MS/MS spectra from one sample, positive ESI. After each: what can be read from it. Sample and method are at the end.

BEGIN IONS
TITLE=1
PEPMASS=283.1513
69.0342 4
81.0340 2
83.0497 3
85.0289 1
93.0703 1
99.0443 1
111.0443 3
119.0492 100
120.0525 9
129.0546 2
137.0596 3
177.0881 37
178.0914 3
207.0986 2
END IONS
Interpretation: No formula scored well. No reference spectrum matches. The spectrum may be mixed. Retention 1.1 min. Collision energy 30.

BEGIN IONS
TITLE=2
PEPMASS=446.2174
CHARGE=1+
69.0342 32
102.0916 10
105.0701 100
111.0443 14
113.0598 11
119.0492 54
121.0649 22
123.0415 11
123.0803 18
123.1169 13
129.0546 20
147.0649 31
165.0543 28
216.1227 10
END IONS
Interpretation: Candidate ion formulas, none certain: C24H32NO7+ (score 0.87, explains 93%). If C24H32NO7+: fragment formulas: 216.1227 C10H18NO4+, 165.0543 C9H9O3+, 147.0649 C6H11O4+, 129.0546 C6H9O3+, 123.0803 C8H11O+, 121.0649 C8H9O+, 119.0492 C8H7O+, 113.0598 C6H9O2+, 111.0443 C6H7O2+, 105.0701 C8H9+, 69.0342 C4H5O+. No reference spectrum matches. Retention 1.1 min. Collision energy 30.

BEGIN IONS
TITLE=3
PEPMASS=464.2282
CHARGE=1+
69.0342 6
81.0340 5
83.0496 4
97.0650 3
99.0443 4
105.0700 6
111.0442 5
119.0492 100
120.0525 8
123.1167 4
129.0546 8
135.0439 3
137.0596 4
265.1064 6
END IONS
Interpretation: Candidate ion formulas, none certain: C24H34NO8+ (score 0.72, explains 89%). Top candidate: [M+NH4]+ of C24H30O8. If C24H34NO8+: fragment formulas: 137.0596 C8H9O2+, 129.0546 C6H9O3+, 119.0492 C8H7O+, 111.0442 C6H7O2+, 105.0700 C8H9+, 81.0340 C5H5O+, 69.0342 C4H5O+. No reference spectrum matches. Retention 1.1 min. Collision energy 30.

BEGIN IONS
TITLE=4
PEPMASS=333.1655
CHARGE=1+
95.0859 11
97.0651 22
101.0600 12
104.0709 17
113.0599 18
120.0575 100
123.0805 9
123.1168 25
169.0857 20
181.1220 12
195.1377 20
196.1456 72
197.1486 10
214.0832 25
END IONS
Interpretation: Likely formula C14H24N2O7 ([M+H]+, ion C14H25N2O7+). The call may need more than this one scan. (p = 0.70). Retention 1.1 min. Collision energy 30.
Possible structures for C14H24N2O7 [M+H]+ (probability): CCCCCC(=O)NC(CC(=O)O)C(=O)NC(C(=O)O)C(C)O (in silico), p=13% | something else, p=87%
Assigned peaks: 95.0859: C7H11+ | 97.0651: C6H9O+ | 101.0600: C5H9O2+ | 104.0709: C4H10NO2+ | 113.0599: C6H9O2+ | 120.0575: C8H8O+• | 123.0805: C8H11O+ | 169.0857: C9H13O3+ | 181.1220: C11H17O2+ | 195.1377: C12H19O2+ | 214.0832: C10H14O5+•

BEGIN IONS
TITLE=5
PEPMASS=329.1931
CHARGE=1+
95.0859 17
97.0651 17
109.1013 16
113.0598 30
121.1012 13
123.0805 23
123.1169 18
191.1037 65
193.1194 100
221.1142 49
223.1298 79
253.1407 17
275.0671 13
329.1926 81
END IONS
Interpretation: Tentative composition C13H25N6O4+. The call may need more than this one scan. (p = 0.79). Retention 1.2 min. Collision energy 30.
Possible structures for C13H24N6O4 [M+H]+ (probability): H-Gly-Pro-Arg-OH, NCC(=O)N1CCCC1C(=O)NC(CCCN=C(N)N)C(=O)O, p=47% | something else, p=53%
Assigned peaks: 95.0859: C7H11+ | 97.0651: C6H9O+ | 109.1013: C8H13+ | 113.0598: C6H9O2+ | 121.1012: C9H13+ | 123.0805: C8H11O+ | 191.1037: C7H15N2O4+ | 223.1298: C9H15N6O+ | 253.1407: C10H17N6O2+ loss of C3H8O2 | 329.1926: C13H25N6O4+ (precursor)

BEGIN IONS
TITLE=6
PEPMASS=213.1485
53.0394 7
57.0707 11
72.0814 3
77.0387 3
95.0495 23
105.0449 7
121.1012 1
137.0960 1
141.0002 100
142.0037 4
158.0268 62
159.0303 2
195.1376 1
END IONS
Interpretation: Likely formula C12H20O3 ([M+H]+, ion C12H21O3+). Some main peaks are unassigned, so the spectrum may be mixed. Retention 1.2 min. Collision energy 30.

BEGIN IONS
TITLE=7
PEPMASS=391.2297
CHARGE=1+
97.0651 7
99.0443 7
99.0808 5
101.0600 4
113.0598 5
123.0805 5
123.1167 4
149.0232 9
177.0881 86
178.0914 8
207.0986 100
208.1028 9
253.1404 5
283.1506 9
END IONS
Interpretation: Likely Hexa(methoxymethyl)melamine, COCN(COC)c1nc(N(COC)COC)nc(N(COC)COC)n1 (C15H30N6O6, [M+H]+). (p = 0.88). Retention 1.2 min. Collision energy 30.
Possible structures for C15H30N6O6 [M+H]+ (probability): Hexa(methoxymethyl)melamine, COCN(COC)c1nc(N(COC)COC)nc(N(COC)COC)n1, p=88% | something else, p=12%
Assigned peaks: 97.0651: C6H9O+ | 99.0443: C5H7O2+ | 99.0808: C6H11O+ | 113.0598: C6H9O2+ | 123.0805: C8H11O+ | 149.0232: C8H5O3+ | 253.1404: C9H21N2O6+

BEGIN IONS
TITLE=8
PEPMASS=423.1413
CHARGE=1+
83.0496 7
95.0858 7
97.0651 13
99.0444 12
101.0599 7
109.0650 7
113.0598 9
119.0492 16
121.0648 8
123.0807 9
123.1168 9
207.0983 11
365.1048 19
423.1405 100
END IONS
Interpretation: Tentative composition C22H24NaO7+. (p = 0.57). Retention 1.2 min. Collision energy 30.
Assigned peaks: 83.0496: C5H7O+ | 95.0858: C7H11+ | 97.0651: C6H9O+ | 99.0444: C5H7O2+ | 101.0599: C5H9O2+ | 109.0650: C7H9O+ | 113.0598: C6H9O2+ | 119.0492: C8H7O+ | 121.0648: C8H9O+ | 123.0807: C8H11O+ | 423.1405: C22H24NaO7+ (precursor)

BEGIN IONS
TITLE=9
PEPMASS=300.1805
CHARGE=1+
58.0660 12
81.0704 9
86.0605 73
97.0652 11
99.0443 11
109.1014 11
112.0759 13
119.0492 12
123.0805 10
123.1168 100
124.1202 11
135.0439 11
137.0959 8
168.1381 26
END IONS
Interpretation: Tentative composition C15H26NO5+. (p = 0.81). Retention 1.2 min. Collision energy 30.
Assigned peaks: 58.0660: C3H8N+ | 81.0704: C6H9+ | 86.0605: C4H8NO+ | 97.0652: C6H9O+ | 99.0443: C5H7O2+ | 109.1014: C8H13+ | 112.0759: C6H10NO+ | 119.0492: C8H7O+ | 123.0805: C8H11O+ | 135.0439: C8H7O2+ | 137.0959: C9H13O+ | 168.1381: C10H18NO+

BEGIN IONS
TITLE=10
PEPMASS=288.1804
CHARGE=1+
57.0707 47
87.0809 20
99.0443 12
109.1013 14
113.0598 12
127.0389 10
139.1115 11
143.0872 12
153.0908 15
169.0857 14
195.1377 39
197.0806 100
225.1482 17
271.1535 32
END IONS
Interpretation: Tentative composition C14H26NO5+. (p = 0.76) The spectrum may be mixed. Retention 1.2 min. Collision energy 30.
Assigned peaks: 57.0707: C4H9+ | 87.0809: C5H11O+ | 99.0443: C5H7O2+ | 109.1013: C8H13+ | 113.0598: C6H9O2+ | 127.0389: C6H7O3+ | 139.1115: C9H15O+ | 153.0908: C9H13O2+ | 169.0857: C9H13O3+ | 195.1377: C12H19O2+ loss of C2H7NO3 | 225.1482: C13H21O3+ loss of CH5NO2 | 271.1535: C14H23O5+ loss of NH3

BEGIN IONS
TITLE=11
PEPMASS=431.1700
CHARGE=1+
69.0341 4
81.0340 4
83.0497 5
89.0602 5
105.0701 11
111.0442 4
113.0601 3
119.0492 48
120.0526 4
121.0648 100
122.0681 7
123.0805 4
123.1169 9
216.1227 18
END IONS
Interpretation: Tentative composition C23H27O8+. (p = 0.74). Retention 1.2 min. Collision energy 30.
Assigned peaks: 83.0497: C5H7O+ | 89.0602: C4H9O2+ | 105.0701: C8H9+ | 119.0492: C8H7O+ | 121.0648: C8H9O+

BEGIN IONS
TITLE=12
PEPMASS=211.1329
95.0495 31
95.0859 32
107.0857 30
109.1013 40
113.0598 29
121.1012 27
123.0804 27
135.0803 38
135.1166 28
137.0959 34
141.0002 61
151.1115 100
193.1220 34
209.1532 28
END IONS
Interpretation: Precursor loses H2O to 193.1220, C2H4O2 to 151.1115. Small ions: 135.1166 C10H15+, 123.0804 C8H11O+, 121.1012 C9H13+, 113.0598 C6H9O2+, 109.1013 C8H13+, 107.0857 C8H11+, 95.0859 C7H11+, 95.0495 C6H7O+. No formula scored well. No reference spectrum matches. Retention 1.2 min. Collision energy 30.

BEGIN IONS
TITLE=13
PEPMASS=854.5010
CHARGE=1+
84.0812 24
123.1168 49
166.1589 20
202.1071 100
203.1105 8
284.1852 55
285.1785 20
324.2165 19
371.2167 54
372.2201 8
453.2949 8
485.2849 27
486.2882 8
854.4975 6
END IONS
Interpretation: Small ions: 166.1589 C11H20N+, 84.0812 C5H10N+. Commonly read as 84.0812 (lysine or pipecolate immonium), though other structures fit. No formula scored well. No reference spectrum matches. Retention 1.2 min. Collision energy 30.

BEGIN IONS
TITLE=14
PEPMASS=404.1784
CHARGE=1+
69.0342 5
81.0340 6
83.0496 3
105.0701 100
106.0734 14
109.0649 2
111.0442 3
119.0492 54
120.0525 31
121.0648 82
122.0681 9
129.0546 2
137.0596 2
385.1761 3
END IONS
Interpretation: Small ions: 121.0648 C8H9O+, 105.0701 C8H9+, 81.0340 C5H5O+, 69.0342 C4H5O+. No formula scored well. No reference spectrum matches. The spectrum may be mixed. Retention 1.2 min. Collision energy 30.

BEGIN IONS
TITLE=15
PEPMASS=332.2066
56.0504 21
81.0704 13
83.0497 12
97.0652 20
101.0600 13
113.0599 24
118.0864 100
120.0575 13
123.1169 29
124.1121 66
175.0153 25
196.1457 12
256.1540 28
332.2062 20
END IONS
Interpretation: Tentative composition C16H30NO6+. (p = 0.57). Retention 1.2 min. Collision energy 30.
Assigned peaks: 56.0504: C3H6N+ | 81.0704: C6H9+ | 83.0497: C5H7O+ | 97.0652: C6H9O+ | 101.0600: C5H9O2+ | 113.0599: C6H9O2+ | 118.0864: C5H12NO2+ | 120.0575: C8H8O+• | 124.1121: C8H14N+ | 256.1540: C13H22NO4+ loss of C3H8O2 | 332.2062: C16H30NO6+ (precursor)

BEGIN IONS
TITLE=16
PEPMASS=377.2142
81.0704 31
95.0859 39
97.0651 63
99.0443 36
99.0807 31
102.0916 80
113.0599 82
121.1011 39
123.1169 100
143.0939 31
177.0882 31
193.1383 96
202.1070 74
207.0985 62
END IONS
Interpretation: Tentative composition C14H29N6O6+. Another ion of the same compound would help confirm this. (p = 0.86). Retention 1.2 min. Collision energy 30.
Assigned peaks: 81.0704: C6H9+ | 95.0859: C7H11+ | 97.0651: C6H9O+ | 99.0443: C5H7O2+ | 99.0807: C6H11O+ | 102.0916: C5H12NO+ | 113.0599: C6H9O2+ | 121.1011: C9H13+ | 143.0939: C5H11N4O+ | 202.1070: C9H16NO4+

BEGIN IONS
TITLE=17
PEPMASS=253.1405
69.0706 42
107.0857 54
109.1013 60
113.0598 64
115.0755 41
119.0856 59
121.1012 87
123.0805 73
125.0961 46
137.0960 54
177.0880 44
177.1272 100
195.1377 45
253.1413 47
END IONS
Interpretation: Tentative composition C12H22NaO4+. The call may need more than this one scan. (p = 0.58) The spectrum may be mixed. Retention 1.2 min. Collision energy 30.
Assigned peaks: 69.0706: C5H9+ | 107.0857: C8H11+ | 109.1013: C8H13+ | 113.0598: C6H9O2+ | 115.0755: C6H11O2+ | 119.0856: C9H11+ | 121.1012: C9H13+ | 123.0805: C8H11O+ | 125.0961: C8H13O+ | 137.0960: C9H13O+ | 177.0880: C9H14NaO2+ loss of C3H8O2 | 177.1272: C12H17O+ loss of H5NaO3 | 195.1377: C12H19O2+ loss of H3NaO2 | 253.1413: C12H22NaO4+ (precursor)

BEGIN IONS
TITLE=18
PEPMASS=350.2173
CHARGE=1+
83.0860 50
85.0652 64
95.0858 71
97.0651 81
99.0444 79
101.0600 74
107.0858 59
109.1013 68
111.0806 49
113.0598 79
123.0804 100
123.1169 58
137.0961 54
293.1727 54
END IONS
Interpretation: Tentative composition C16H32NO7+. The call may need more than this one scan. (p = 0.61). Retention 1.2 min. Collision energy 30.
Assigned peaks: 83.0860: C6H11+ | 85.0652: C5H9O+ | 95.0858: C7H11+ | 97.0651: C6H9O+ | 99.0444: C5H7O2+ | 101.0600: C5H9O2+ | 107.0858: C8H11+ | 109.1013: C8H13+ | 111.0806: C7H11O+ | 113.0598: C6H9O2+ | 123.0804: C8H11O+ | 137.0961: C9H13O+

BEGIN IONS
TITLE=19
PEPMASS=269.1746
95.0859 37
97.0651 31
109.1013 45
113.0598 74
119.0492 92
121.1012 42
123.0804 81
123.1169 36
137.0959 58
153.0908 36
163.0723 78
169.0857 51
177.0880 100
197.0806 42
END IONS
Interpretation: Likely formula C15H24O4 ([M+H]+, ion C15H25O4+). (p = 0.91). Retention 1.2 min. Collision energy 30.
Assigned peaks: 95.0859: C7H11+ | 97.0651: C6H9O+ | 109.1013: C8H13+ | 113.0598: C6H9O2+ | 119.0492: C8H7O+ | 121.1012: C9H13+ | 123.0804: C8H11O+ | 137.0959: C9H13O+ | 153.0908: C9H13O2+ | 169.0857: C9H13O3+ | 197.0806: C10H13O4+ loss of C5H12

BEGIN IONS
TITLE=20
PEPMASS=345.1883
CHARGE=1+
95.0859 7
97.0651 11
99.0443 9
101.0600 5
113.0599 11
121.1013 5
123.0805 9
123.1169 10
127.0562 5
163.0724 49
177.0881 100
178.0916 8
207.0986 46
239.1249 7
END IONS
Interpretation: Small ions: 123.0805 C8H11O+, 113.0599 C6H9O2+, 101.0600 C5H9O2+, 99.0443 C5H7O2+, 97.0651 C6H9O+, 95.0859 C7H11+. No formula scored well. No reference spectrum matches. Retention 1.2 min. Collision energy 30.

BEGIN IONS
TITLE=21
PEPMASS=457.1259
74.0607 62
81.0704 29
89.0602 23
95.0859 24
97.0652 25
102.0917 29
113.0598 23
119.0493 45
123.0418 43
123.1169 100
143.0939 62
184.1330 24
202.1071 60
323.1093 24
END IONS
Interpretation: Tentative composition C22H26KO8+. Another ion of the same compound would help confirm this. (p = 0.90). Retention 1.2 min. Collision energy 30.
Assigned peaks: 81.0704: C6H9+ | 89.0602: C4H9O2+ | 95.0859: C7H11+ | 97.0652: C6H9O+ | 113.0598: C6H9O2+ | 119.0493: C8H7O+

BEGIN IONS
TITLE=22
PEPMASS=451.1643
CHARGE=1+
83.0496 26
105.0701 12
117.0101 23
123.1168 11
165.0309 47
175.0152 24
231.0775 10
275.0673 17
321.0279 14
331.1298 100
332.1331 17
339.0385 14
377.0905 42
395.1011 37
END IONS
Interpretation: Tentative composition C19H33O8P2+. Retention 1.2 min. Collision energy 30.

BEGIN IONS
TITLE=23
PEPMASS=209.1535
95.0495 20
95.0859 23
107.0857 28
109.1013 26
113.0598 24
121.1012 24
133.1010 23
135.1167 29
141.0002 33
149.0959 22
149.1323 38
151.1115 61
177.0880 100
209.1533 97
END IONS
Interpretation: Likely formula C13H20O2 ([M+H]+, ion C13H21O2+). (p = 0.71). Retention 1.2 min. Collision energy 30.
Possible structures for C13H20O2 [M+H]+ (probability): CC(=O)C=CC12OC1(C)CCCC2(C)C, p=8% | hydroxy-beta-ionone, CC(=O)C=CC1=C(C)CC(O)CC1(C)C, p=4% | something else, p=88%
Assigned peaks: 95.0495: C6H7O+ | 95.0859: C7H11+ | 107.0857: C8H11+ | 109.1013: C8H13+ | 113.0598: C6H9O2+ loss of C7H12 | 121.1012: C9H13+ loss of C4H8O2 | 133.1010: C10H13+ loss of C3H8O2 | 135.1167: C10H15+ loss of C3H6O2 | 149.0959: C10H13O+ loss of C3H8O | 149.1323: C11H17+ loss of C2H4O2 | 151.1115: C10H15O+ loss of C3H6O | 209.1533: C13H21O2+ (precursor)

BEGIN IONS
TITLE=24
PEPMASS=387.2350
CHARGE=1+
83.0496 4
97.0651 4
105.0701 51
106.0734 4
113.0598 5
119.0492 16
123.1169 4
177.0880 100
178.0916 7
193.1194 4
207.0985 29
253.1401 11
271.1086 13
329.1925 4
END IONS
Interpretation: Small ions: 105.0701 C8H9+. No formula scored well. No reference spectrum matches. Retention 1.2 min. Collision energy 30.

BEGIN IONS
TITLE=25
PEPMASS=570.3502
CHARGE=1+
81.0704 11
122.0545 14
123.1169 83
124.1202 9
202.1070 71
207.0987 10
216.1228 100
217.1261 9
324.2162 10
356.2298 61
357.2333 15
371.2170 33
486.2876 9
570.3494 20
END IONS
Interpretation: Small ions: 81.0704 C6H9+. No formula scored well. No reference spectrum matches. Retention 1.3 min. Collision energy 30.

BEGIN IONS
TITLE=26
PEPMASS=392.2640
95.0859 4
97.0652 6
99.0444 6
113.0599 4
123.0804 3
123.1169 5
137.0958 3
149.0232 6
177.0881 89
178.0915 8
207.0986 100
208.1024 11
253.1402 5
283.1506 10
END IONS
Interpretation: Tentative composition C19H38NO7+. The call may need more than this one scan. Some main peaks are unassigned, so the spectrum may be mixed. Retention 1.3 min. Collision energy 30.

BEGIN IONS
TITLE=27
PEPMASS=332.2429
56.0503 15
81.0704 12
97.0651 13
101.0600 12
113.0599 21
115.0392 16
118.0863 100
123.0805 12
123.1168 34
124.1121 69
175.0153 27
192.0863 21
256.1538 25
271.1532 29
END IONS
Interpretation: Tentative composition C17H34NO5+. (p = 0.61) The spectrum may be mixed. Retention 1.3 min. Collision energy 30.
Assigned peaks: 56.0503: C3H6N+ | 81.0704: C6H9+ | 97.0651: C6H9O+ | 101.0600: C5H9O2+ | 113.0599: C6H9O2+ | 115.0392: C5H7O3+ | 118.0863: C5H12NO2+ | 123.0805: C8H11O+ | 124.1121: C8H14N+ | 192.0863: C7H14NO5+

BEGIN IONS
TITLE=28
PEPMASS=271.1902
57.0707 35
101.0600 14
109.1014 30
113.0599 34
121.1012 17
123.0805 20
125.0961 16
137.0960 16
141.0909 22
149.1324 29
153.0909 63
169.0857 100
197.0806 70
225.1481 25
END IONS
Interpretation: Likely formula C15H26O4 ([M+H]+, ion C15H27O4+). (p = 0.85) The spectrum may be mixed. Retention 1.3 min. Collision energy 30.
Assigned peaks: 57.0707: C4H9+ | 101.0600: C5H9O2+ | 109.1014: C8H13+ | 113.0599: C6H9O2+ | 121.1012: C9H13+ | 123.0805: C8H11O+ | 125.0961: C8H13O+ | 137.0960: C9H13O+ | 141.0909: C8H13O2+ | 149.1324: C11H17+ | 153.0909: C9H13O2+ | 169.0857: C9H13O3+ | 225.1481: C13H21O3+ loss of C2H6O

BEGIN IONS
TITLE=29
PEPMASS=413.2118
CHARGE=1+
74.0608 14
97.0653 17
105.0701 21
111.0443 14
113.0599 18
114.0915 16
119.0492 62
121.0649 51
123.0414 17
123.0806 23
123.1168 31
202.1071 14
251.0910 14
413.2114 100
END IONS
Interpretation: Small ions: 123.0806 C8H11O+, 121.0649 C8H9O+, 114.0915 C6H12NO+, 113.0599 C6H9O2+, 111.0443 C6H7O2+, 105.0701 C8H9+, 97.0653 C6H9O+, 74.0608 C3H8NO+. No formula scored well. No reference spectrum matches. Retention 1.3 min. Collision energy 30.

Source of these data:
Source: Cricetulus griseus
Mass spectrometer: Thermo Q Exactive Orbitrap
Extract: acidified chloroform/methanol (1:2)
Material: Golgi membrane from CHO cells
Sample metadata: Golgi membrane sample; chromatography: Reversed phase; ACQUITY BEH C8 column (2.1 × 100 mm, 1.7 µm)
Title: Analysis of short chain phosphatidylcholine (PC) on the Golgi membrane
Accession: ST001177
